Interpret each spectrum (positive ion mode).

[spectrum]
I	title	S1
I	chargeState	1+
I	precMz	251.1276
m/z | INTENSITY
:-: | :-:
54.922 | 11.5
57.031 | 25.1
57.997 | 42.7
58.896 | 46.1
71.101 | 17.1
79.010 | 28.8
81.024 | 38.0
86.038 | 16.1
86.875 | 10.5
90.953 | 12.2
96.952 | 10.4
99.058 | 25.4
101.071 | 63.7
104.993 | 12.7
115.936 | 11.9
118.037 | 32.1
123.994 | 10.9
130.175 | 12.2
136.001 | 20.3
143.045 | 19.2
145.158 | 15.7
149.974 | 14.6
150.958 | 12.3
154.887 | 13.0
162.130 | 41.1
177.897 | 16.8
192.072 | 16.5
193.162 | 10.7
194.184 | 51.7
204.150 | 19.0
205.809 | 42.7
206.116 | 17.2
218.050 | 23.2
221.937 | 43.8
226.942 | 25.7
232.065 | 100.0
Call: Ion formula C14H19O4+; adduct and structure open. A better scan would help confirm this. Some main peaks are unassigned, so the spectrum may be mixed. Retention time: 58.0 min.

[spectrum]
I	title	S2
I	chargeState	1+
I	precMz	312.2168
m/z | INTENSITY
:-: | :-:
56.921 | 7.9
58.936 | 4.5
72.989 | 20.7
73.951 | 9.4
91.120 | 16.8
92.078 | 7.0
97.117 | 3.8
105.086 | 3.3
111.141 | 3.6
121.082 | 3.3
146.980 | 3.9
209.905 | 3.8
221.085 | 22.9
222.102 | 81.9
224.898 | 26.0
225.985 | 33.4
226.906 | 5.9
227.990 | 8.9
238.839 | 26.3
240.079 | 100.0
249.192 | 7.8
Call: Tentative composition C17H30NO4+. Some main peaks are unassigned, so the spectrum may be mixed. Retention time: 58.0 min.

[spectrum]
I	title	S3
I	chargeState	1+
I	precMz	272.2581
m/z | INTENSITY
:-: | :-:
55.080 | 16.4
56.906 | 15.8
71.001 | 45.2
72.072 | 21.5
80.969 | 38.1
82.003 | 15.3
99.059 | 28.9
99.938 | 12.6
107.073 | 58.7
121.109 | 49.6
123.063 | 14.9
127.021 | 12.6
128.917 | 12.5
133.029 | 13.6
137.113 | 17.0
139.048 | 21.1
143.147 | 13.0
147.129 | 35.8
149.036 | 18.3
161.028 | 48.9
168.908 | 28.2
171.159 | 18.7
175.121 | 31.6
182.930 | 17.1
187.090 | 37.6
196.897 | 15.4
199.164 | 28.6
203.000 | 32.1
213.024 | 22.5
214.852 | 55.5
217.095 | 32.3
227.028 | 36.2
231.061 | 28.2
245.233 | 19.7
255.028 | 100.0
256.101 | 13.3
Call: Tentative composition C16H34NO2+. Some main peaks are unassigned, so the spectrum may be mixed. Retention time: 58.0 min.

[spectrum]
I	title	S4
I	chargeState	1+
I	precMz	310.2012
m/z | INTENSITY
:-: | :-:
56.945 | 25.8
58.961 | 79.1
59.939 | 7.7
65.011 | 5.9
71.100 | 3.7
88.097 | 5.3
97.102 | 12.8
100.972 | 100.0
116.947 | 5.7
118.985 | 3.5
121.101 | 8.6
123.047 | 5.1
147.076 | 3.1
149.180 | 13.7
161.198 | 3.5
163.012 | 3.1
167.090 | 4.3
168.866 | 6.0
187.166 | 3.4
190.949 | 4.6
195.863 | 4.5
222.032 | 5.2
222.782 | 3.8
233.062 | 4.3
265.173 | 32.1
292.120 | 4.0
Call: Tentative composition C17H28NO4+. Some main peaks are unassigned, so the spectrum may be mixed. Retention time: 58.0 min.

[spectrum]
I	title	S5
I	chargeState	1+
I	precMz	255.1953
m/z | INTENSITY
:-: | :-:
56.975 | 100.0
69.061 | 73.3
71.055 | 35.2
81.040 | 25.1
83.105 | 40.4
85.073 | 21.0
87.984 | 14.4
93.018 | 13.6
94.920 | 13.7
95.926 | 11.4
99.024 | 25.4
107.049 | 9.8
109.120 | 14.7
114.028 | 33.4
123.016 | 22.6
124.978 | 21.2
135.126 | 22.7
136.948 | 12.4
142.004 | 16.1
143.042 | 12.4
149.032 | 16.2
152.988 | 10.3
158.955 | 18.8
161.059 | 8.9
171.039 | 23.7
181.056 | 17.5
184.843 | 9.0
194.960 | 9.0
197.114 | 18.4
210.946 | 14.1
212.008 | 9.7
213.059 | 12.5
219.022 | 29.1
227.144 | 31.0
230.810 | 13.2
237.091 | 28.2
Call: Tentative composition C15H27O3+. Some main peaks are unassigned, so the spectrum may be mixed. Retention time: 58.0 min.

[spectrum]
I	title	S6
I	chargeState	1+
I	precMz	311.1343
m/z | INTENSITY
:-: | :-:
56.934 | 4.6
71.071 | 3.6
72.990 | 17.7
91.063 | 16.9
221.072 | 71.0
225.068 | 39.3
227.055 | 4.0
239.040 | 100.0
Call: Reads as siloxane background ion. A better scan would help confirm this. Confidence 0.93. Retention time: 58.0 min.

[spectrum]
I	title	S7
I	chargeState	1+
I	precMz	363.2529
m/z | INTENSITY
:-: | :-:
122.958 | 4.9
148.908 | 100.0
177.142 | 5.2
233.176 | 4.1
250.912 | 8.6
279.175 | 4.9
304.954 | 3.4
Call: Tentative composition C22H35O4+. Some main peaks are unassigned, so the spectrum may be mixed. Retention time: 58.0 min.

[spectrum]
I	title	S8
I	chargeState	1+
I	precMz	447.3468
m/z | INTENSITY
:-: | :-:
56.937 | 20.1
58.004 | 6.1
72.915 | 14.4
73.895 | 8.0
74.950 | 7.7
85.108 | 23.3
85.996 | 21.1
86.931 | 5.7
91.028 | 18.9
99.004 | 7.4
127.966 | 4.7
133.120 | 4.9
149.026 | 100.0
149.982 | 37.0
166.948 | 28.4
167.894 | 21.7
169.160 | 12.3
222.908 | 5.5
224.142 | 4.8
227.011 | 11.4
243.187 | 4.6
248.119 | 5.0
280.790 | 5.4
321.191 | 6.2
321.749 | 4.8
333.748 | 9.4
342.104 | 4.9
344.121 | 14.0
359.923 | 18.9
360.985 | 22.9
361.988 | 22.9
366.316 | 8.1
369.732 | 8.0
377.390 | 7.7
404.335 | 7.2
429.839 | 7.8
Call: Tentative composition C28H47O4+. Some main peaks are unassigned, so the spectrum may be mixed. Retention time: 58.0 min.

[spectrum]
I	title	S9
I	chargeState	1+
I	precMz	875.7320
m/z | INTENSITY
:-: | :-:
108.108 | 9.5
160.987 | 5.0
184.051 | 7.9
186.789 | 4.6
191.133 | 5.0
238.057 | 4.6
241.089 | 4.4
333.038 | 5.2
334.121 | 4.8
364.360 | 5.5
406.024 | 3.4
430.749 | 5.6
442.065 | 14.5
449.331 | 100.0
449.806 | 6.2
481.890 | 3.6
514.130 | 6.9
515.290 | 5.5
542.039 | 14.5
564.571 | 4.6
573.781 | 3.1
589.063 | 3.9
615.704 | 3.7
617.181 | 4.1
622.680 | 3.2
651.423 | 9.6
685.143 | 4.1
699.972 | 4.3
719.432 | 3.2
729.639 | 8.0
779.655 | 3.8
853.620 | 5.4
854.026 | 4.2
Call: Tentative composition C52H100NaO8+. Another ion of the same compound would help confirm this. Some main peaks are unassigned, so the spectrum may be mixed. Retention time: 58.0 min.

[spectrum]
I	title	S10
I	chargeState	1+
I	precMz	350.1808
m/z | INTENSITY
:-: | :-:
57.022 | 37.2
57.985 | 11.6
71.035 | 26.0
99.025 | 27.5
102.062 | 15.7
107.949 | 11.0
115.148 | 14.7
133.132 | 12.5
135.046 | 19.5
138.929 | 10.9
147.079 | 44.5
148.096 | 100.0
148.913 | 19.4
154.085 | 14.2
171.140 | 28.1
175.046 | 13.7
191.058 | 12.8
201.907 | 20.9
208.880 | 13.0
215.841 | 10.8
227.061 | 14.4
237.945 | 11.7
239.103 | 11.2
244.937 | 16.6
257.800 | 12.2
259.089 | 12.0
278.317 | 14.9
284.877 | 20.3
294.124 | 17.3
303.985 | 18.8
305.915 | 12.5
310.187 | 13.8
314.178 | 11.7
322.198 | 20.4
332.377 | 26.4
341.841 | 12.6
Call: Unknown. Retention time: 58.0 min.

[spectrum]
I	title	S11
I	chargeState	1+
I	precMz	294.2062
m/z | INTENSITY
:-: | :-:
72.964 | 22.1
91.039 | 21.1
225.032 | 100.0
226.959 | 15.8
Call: Tentative composition C17H28NO3+. Some main peaks are unassigned, so the spectrum may be mixed. Retention time: 58.0 min.

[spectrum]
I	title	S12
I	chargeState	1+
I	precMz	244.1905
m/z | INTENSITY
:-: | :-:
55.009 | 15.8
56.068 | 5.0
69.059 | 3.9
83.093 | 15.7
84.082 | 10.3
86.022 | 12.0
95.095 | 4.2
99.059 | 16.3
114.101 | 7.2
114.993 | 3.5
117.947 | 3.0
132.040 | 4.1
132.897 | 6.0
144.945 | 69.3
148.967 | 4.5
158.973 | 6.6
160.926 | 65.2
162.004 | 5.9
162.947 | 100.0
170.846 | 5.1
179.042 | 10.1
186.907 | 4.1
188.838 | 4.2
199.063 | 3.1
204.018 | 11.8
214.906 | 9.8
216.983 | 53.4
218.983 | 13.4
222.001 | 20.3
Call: Tentative composition C13H26NO3+. Some main peaks are unassigned, so the spectrum may be mixed. Retention time: 58.0 min.

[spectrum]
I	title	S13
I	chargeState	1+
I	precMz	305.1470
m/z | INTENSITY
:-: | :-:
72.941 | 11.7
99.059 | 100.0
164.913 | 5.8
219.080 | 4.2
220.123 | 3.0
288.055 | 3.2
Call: Tentative composition C14H22N2NaO4+. A better scan would help confirm this. Some main peaks are unassigned, so the spectrum may be mixed. Retention time: 58.0 min.

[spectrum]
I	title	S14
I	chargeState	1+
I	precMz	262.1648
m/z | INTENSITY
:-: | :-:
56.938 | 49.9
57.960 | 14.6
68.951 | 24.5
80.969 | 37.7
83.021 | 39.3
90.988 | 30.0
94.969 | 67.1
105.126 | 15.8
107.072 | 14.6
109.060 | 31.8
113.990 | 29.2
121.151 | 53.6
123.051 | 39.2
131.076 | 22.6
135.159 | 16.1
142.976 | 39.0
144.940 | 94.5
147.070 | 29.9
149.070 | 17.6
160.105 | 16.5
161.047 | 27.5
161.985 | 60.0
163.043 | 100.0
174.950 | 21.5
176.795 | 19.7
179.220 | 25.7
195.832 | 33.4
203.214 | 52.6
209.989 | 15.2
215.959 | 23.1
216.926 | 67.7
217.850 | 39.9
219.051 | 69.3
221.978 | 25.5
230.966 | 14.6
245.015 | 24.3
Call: Tentative composition C12H24NO5+. Another ion of the same compound would help confirm this. Some main peaks are unassigned, so the spectrum may be mixed. Retention time: 58.0 min.

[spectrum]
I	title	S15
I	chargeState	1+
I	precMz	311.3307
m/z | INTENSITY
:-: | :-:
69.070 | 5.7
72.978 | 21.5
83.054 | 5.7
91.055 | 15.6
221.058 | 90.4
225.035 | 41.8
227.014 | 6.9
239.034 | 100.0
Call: Reads as siloxane background ion. A better scan would help confirm this. Confidence 0.93. Retention time: 58.0 min.

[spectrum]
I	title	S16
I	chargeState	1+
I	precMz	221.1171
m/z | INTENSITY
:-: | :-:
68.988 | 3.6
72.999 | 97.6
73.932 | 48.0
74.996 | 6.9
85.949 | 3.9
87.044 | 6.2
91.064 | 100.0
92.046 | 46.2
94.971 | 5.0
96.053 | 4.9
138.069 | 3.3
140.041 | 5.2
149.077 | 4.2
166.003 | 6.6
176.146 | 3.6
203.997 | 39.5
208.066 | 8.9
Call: Tentative composition C13H17O3+. A better scan would help confirm this. Some main peaks are unassigned, so the spectrum may be mixed. Retention time: 58.0 min.

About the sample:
Sample origin: Homo sapiens
Instrument: Orbitrap Eclipse
Sample: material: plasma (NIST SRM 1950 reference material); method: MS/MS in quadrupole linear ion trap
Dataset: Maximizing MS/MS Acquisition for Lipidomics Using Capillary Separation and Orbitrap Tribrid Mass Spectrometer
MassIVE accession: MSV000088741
